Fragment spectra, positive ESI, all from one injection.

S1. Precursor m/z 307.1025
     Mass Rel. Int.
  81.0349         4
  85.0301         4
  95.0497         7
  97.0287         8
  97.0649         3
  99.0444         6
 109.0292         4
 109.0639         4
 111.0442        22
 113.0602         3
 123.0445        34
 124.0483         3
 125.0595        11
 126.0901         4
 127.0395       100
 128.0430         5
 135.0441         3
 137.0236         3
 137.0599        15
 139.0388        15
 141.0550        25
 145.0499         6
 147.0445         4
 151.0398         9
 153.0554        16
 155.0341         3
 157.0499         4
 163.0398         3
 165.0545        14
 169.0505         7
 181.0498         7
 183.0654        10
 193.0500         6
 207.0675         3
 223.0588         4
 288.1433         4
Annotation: Best ion formula, uncertain: C12H19O9+. It comes off at 0.3 min.
Assigned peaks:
- m/z 193.0500 C10H9O4+
- m/z 183.0654 C9H11O4+
- m/z 181.0498 C9H9O4+
- m/z 169.0505 C8H9O4+
- m/z 165.0545 C9H9O3+
- m/z 157.0499 C7H9O4+
- m/z 153.0554 C8H9O3+
- m/z 151.0398 C8H7O3+
- m/z 145.0499 C6H9O4+
- m/z 141.0550 C7H9O3+
- m/z 139.0388 C7H7O3+
- m/z 137.0599 C8H9O2+
- m/z 127.0395 C6H7O3+
- m/z 125.0595 C7H9O2+
- m/z 123.0445 C7H7O2+
- m/z 111.0442 C6H7O2+
- m/z 109.0639 C7H9O+
- m/z 99.0444 C5H7O2+
- m/z 97.0287 C5H5O2+
- m/z 95.0497 C6H7O+

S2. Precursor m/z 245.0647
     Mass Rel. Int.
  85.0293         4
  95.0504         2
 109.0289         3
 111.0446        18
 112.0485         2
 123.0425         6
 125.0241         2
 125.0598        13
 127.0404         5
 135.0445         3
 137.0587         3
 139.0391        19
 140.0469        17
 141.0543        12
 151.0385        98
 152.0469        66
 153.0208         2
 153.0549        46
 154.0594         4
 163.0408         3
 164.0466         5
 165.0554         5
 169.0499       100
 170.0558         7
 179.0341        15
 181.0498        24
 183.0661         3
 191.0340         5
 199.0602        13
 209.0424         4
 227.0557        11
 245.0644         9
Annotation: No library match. Formula: undetermined. Precursor loses CH2O2 to 199.0602. Fragments with one fitting formula: 169.0499 C8H9O4+, 153.0549 C8H9O3+, 139.0391 C7H7O3+, 125.0598 C7H9O2+, 111.0446 C6H7O2+. It comes off at 0.4 min.

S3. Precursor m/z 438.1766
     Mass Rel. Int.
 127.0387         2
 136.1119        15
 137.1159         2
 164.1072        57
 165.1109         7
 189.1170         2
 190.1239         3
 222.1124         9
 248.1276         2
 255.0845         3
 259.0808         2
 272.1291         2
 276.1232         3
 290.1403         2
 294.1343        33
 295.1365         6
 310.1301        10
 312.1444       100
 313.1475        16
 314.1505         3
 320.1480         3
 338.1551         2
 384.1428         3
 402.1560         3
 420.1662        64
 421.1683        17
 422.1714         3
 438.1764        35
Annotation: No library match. Formula: undetermined. Precursor loses H2O to 420.1662. Fragments with one fitting formula: 164.1072 C10H14NO+, 136.1119 C9H14N+. It comes off at 0.4 min.

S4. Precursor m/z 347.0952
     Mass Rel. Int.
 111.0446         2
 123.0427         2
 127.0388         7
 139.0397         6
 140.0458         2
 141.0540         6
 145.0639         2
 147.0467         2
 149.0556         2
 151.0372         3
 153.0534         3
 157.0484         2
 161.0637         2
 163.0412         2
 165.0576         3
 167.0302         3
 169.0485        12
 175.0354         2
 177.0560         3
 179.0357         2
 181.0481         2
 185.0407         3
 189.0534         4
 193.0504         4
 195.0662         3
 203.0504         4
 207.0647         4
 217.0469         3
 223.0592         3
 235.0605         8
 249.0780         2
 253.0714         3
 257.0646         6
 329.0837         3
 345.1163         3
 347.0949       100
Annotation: Best ion formula, uncertain: C12H20NaO10+. This scan alone may not settle the call. It comes off at 0.4 min.

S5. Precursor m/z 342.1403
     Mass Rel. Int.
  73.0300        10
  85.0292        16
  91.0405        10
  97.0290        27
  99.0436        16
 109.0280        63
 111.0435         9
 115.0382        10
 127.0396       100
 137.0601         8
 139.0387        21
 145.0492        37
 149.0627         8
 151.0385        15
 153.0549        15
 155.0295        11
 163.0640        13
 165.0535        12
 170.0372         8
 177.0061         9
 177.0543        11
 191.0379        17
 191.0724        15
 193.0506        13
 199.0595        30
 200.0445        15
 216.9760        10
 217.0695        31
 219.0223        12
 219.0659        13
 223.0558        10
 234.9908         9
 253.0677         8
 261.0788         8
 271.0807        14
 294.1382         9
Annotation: Likely formula C12H20O10 ([M+NH4]+, ion C12H24NO10+). It comes off at 0.5 min.
Assigned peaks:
- m/z 271.0807 C12H15O7+
- m/z 199.0595 C9H11O5+
- m/z 193.0506 C10H9O4+
- m/z 177.0543 C10H9O3+
- m/z 153.0549 C8H9O3+
- m/z 151.0385 C8H7O3+
- m/z 145.0492 C6H9O4+
- m/z 139.0387 C7H7O3+
- m/z 137.0601 C8H9O2+
- m/z 127.0396 C6H7O3+
- m/z 115.0382 C5H7O3+
- m/z 111.0435 C6H7O2+
- m/z 109.0280 C6H5O2+
- m/z 99.0436 C5H7O2+
- m/z 97.0290 C5H5O2+
- m/z 85.0292 C4H5O2+

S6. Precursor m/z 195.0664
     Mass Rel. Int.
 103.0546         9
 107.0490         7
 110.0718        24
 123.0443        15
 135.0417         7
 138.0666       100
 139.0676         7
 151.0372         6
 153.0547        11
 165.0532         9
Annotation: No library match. Formula: undetermined. Precursor loses C2H2O to 153.0547. Fragments with one fitting formula: 153.0547 C8H9O3+, 123.0443 C7H7O2+, 107.0490 C7H7O+, 103.0546 C8H7+. It comes off at 0.6 min.

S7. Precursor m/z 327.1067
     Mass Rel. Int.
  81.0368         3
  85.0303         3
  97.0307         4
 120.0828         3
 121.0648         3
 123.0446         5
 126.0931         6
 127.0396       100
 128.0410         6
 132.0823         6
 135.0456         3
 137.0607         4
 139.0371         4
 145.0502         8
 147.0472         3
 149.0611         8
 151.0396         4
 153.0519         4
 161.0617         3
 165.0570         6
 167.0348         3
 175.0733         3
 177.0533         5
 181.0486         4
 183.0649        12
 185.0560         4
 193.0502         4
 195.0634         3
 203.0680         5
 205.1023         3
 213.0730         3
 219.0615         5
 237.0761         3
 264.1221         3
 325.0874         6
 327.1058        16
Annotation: Composition C15H19O8+; not identified further. This scan alone may not settle the call. It comes off at 0.6 min.
Assigned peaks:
- m/z 327.1058 precursor
- m/z 183.0649 C9H11O4+
- m/z 145.0502 C6H9O4+
- m/z 137.0607 C8H9O2+
- m/z 127.0396 C6H7O3+
- m/z 123.0446 C7H7O2+

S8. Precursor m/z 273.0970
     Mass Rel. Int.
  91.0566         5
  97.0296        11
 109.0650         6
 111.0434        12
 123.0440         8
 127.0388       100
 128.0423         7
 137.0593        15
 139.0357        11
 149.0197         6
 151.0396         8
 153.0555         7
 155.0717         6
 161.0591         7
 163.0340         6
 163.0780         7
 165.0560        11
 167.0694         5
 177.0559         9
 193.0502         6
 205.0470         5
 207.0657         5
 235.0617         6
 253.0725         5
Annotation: Likely formula C12H16O7 ([M+H]+, ion C12H17O7+). It comes off at 0.7 min.
Chance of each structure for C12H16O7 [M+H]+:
- Arbutin, OCC1OC(Oc2ccc(O)cc2)C(O)C(O)C1O 0.09
- Cc1occc(=O)c1OC1OC(C)C(O)C(O)C1O 0.03
- other 0.88
Assigned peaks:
- m/z 207.0657 C11H11O4+
- m/z 193.0502 C10H9O4+
- m/z 167.0694 C9H11O3+
- m/z 161.0591 C10H9O2+
- m/z 153.0555 C8H9O3+
- m/z 151.0396 C8H7O3+
- m/z 137.0593 C8H9O2+
- m/z 127.0388 C6H7O3+
- m/z 123.0440 C7H7O2+
- m/z 111.0434 C6H7O2+
- m/z 109.0650 C7H9O+

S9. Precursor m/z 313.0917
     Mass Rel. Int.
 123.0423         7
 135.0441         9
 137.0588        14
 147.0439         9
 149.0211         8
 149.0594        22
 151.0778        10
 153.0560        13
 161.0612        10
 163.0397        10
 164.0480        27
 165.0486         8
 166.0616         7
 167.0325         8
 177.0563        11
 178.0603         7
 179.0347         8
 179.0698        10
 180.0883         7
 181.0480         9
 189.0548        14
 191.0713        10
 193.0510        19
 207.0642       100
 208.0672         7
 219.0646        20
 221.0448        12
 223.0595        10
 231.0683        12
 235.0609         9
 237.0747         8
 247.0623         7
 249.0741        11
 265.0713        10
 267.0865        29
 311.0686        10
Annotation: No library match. Formula: undetermined. Precursor loses CH2O2 to 267.0865, C6H8O6 to 137.0588. It comes off at 0.7 min.

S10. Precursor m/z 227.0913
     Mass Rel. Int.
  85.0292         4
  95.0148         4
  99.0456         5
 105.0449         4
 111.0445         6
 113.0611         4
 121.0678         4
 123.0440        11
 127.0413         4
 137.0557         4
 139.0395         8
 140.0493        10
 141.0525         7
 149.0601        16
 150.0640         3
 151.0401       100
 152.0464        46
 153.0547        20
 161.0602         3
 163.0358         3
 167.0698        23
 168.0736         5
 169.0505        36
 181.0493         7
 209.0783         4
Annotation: Best ion formula, uncertain: C11H15O5+. It comes off at 0.8 min.
Assigned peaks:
- m/z 181.0493 C9H9O4+
- m/z 169.0505 C8H9O4+
- m/z 167.0698 C9H11O3+
- m/z 153.0547 C8H9O3+
- m/z 149.0601 C9H9O2+
- m/z 139.0395 C7H7O3+
- m/z 123.0440 C7H7O2+
- m/z 111.0445 C6H7O2+
- m/z 85.0292 C4H5O2+

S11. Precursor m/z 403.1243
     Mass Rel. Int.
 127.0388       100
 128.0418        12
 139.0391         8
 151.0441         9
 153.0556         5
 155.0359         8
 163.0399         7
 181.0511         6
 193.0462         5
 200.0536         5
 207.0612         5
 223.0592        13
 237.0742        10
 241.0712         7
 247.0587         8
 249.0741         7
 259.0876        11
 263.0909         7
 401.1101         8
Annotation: Best ion formula, uncertain: C17H23O11+. It comes off at 0.9 min.
Assigned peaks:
- m/z 263.0909 C14H15O5+
- m/z 241.0712 C11H13O6+
- m/z 163.0399 C9H7O3+
- m/z 153.0556 C8H9O3+
- m/z 139.0391 C7H7O3+
- m/z 127.0388 C6H7O3+

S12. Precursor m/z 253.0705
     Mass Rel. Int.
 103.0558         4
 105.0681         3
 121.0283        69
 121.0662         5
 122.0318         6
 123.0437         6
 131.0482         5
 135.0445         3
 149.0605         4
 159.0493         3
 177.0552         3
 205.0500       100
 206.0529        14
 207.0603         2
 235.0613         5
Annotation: Best ion formula, uncertain: C12H13O6+. It comes off at 3.1 min.
Assigned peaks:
- m/z 205.0500 C11H9O4+
- m/z 149.0605 C9H9O2+
- m/z 123.0437 C7H7O2+
- m/z 121.0283 C7H5O2+

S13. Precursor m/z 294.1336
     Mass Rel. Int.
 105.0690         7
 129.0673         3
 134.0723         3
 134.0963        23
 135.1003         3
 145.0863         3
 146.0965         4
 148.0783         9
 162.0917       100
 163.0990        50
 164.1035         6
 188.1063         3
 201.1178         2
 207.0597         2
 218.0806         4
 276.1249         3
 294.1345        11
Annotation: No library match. Tentative formulas, best first: C15H20NO5+, score 0.92. Top candidate: [M+H]+ of C15H19NO5. If C15H20NO5+: assigned ions: 218.0806 C12H12NO3+, 162.0917 C10H12NO+, 146.0965 C10H12N+, 134.0963 C9H12N+, 105.0690 C8H9+. Precursor loses C5H8O4 to 162.0917. It comes off at 3.6 min.

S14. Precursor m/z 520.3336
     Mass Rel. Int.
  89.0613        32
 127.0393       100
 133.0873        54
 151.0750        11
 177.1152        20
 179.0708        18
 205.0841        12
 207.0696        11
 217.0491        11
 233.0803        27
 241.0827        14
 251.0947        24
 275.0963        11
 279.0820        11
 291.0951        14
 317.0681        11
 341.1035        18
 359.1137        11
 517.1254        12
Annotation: Likely undecaethylene glycol, OCCOCCOCCOCCOCCOCCOCCOCCOCCOCCOCCO (C22H46O12, [M+NH4]+). It comes off at 3.7 min.

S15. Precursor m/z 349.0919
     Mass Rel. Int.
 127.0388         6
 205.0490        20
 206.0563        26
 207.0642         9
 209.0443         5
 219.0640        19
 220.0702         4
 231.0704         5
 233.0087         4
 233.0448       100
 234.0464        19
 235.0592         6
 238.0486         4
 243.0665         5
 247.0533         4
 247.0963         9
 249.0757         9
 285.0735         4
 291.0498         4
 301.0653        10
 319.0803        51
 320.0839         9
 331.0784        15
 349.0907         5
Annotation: Best ion formula, uncertain: C17H17O8+. It comes off at 3.9 min.
Assigned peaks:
- m/z 349.0907 precursor
- m/z 319.0803 C16H15O7+
- m/z 291.0498 C14H11O7+
- m/z 249.0757 C13H13O5+
- m/z 247.0963 C14H15O4+
- m/z 233.0448 C12H9O5+
- m/z 209.0443 C10H9O5+
- m/z 205.0490 C11H9O4+
- m/z 127.0388 C6H7O3+

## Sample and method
Source given for the study: food fermentation metagenome
Instrument: maXis
Study design: Global FoodOmics study of food samples including chocolate, tea, egg, dairy and others from a plate of fermented or ethanol-extracted foods. Runs are different food items analysed by LC-MS/MS, plus solvent blanks and standards. The design is a survey of food types rather than a treatment comparison.
Sample metadata: material: honey; extract: ethanol; food item: turkish honey; trader joes brand; UPC 00533829; method: C18 RP-UHPLC, positive mode, maXis Impact
Dataset: GFOP - Food - Plate6 chocolate tea egg
